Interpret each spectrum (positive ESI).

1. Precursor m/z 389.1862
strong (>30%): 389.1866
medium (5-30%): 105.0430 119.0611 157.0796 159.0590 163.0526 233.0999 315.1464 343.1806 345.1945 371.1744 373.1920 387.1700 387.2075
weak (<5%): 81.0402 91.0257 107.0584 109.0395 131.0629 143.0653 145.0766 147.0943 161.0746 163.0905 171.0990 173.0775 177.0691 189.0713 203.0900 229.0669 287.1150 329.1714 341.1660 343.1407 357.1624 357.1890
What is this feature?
Mass differences fit H2O to 371.1744, CO2 to 345.1945, CH2O2 to 343.1806. Low-mass fragments fit 109.0395 C5H5N2O+. Retention 192 s.

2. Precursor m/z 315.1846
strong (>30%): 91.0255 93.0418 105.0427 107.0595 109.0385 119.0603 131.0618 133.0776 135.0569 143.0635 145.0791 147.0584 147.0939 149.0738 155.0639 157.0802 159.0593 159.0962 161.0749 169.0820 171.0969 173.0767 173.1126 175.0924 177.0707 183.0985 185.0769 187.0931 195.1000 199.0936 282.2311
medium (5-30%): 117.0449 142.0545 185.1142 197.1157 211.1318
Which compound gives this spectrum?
Low-mass fragments fit 119.0603 C7H7N2+, 117.0449 C7H5N2+. Retention 184 s.

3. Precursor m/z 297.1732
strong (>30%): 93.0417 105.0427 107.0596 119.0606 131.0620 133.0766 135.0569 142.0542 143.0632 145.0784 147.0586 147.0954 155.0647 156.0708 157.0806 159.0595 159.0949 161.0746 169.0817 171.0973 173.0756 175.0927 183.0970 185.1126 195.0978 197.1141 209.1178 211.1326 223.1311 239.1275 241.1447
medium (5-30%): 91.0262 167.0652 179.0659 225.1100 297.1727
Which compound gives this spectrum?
Low-mass fragments fit 119.0606 C7H7N2+. Retention 195 s.

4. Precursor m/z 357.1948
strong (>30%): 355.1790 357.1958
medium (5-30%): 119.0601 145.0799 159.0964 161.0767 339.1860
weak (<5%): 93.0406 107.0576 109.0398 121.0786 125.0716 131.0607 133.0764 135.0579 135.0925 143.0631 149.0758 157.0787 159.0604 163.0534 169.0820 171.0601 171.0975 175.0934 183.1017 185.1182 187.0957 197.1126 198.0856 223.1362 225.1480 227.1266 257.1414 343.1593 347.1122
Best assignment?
Low-mass fragments fit 119.0601 C7H7N2+, 109.0398 C5H5N2O+. Retention 180 s.

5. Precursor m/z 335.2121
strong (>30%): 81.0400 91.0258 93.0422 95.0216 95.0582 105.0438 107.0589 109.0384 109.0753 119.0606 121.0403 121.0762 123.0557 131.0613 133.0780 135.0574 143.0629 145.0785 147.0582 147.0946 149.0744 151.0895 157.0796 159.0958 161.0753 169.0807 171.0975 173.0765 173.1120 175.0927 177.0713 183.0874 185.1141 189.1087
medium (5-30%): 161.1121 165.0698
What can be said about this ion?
Low-mass fragments fit 123.0557 C6H7N2O+, 119.0606 C7H7N2+. Retention 200 s.

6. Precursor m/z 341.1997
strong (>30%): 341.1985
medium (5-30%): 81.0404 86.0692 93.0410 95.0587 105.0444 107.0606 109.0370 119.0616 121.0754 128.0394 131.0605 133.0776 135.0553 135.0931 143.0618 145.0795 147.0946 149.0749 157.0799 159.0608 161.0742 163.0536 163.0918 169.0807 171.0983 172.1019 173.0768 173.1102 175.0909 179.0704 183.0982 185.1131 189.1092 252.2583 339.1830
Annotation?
Low-mass fragments fit 107.0606 C6H7N2+, 105.0444 C6H5N2+. Retention 193 s.

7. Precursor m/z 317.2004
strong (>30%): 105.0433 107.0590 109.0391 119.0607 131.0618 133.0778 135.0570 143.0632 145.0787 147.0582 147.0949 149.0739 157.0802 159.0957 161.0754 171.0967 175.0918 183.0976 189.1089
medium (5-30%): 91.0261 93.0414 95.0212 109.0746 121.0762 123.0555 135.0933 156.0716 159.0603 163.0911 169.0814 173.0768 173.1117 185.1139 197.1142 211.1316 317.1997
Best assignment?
Low-mass fragments fit 119.0607 C7H7N2+, 109.0391 C5H5N2O+. Retention 194 s.

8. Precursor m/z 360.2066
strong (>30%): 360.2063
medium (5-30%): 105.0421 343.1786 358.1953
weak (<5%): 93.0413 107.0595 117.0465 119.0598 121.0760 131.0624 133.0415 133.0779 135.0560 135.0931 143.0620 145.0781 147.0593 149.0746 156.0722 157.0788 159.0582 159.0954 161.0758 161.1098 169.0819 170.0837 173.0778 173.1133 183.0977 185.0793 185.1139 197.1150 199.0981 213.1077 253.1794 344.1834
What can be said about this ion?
Mass differences fit NH3 to 343.1786. Low-mass fragments fit 119.0598 C7H7N2+. Retention 162 s.

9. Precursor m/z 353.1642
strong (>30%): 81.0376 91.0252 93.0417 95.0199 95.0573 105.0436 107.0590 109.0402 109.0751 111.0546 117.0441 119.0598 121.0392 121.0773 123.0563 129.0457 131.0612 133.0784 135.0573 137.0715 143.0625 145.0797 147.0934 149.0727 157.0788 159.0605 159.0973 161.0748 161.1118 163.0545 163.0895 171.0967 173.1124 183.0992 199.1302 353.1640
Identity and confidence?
Low-mass fragments fit 137.0715 C7H9N2O+, 119.0598 C7H7N2+, 117.0441 C7H5N2+, 109.0402 C5H5N2O+. Retention 187 s.

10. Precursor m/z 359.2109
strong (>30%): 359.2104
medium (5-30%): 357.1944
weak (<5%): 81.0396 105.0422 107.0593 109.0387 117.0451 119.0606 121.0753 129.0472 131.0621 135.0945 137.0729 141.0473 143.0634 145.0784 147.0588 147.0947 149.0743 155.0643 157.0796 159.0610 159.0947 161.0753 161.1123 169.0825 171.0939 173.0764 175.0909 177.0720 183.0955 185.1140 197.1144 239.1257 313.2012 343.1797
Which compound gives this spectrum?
Tentative formulas, best first: C16H31N4O3S+, score 0.33. Low-mass fragments fit 119.0606 C7H7N2+, 117.0451 C7H5N2+. Retention 189 s.

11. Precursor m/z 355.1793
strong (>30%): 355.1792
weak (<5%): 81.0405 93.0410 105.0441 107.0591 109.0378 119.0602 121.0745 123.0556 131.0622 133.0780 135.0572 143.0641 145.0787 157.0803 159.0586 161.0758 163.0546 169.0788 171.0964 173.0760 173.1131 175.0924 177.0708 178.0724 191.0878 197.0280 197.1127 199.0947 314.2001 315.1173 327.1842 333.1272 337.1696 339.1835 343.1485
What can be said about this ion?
Tentative formulas, best first: C17H28N2O4P+, score 0.29. Mass differences fit CO to 327.1842. Low-mass fragments fit 163.0546 C13H7+, 123.0556 C6H7N2O+, 119.0602 C7H7N2+. Retention 201 s.

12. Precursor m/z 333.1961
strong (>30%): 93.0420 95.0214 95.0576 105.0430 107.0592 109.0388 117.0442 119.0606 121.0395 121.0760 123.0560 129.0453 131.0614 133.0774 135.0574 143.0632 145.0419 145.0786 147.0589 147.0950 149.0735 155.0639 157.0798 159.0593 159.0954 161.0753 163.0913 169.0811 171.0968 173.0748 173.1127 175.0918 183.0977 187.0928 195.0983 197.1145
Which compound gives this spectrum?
Low-mass fragments fit 129.0453 C8H5N2+, 119.0606 C7H7N2+, 117.0442 C7H5N2+. Retention 186 s.

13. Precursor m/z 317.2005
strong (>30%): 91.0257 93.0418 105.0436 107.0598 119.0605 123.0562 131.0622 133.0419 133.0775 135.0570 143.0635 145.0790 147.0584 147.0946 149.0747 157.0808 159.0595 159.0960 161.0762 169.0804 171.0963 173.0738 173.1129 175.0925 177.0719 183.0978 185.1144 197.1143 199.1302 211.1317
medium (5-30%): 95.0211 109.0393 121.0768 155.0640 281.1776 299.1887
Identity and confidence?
Mass differences fit H2O to 299.1887, 2 H2O to 281.1776. Low-mass fragments fit 119.0605 C7H7N2+, 109.0393 C5H5N2O+, 107.0598 C6H7N2+. Retention 165 s.

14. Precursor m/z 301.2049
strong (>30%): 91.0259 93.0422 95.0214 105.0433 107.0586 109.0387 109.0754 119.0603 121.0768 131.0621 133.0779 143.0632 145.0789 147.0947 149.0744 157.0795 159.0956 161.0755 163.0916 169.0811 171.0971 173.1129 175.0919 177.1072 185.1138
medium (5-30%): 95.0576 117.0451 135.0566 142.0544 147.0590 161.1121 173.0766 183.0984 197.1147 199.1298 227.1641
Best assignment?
No confident match or formula. Retention 179 s.

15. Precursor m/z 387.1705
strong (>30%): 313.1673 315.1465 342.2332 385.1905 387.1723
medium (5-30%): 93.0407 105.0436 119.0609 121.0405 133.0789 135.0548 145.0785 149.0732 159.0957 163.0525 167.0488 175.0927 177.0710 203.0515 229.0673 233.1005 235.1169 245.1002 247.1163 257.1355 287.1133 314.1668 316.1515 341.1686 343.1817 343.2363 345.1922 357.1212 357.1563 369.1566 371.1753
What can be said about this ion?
Low-mass fragments fit 119.0609 C7H7N2+. Retention 196 s.

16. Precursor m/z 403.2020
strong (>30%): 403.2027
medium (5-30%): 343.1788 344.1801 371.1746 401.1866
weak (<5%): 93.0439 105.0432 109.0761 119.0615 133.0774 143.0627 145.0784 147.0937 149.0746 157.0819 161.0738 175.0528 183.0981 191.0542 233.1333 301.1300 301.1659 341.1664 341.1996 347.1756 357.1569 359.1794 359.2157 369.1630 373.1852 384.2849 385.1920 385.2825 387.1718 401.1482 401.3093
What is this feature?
Tentative composition C25H27N2O3+. Retention 195 s.

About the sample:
Source: Sarcophyton glaucum
Acquired on: maXis
Study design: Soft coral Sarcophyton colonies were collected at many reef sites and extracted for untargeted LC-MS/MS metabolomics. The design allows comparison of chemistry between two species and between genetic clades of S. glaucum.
Sample: material: soft coral tissue, dried; method: C18 reverse phase, ESI positive, maXis; extract: dichloromethane-methanol (1:1); genotype: clade D; latitude and longitude as deposited: 7.70 N, 134.56 E
Dataset: Sarcophyton coral samples from Palau
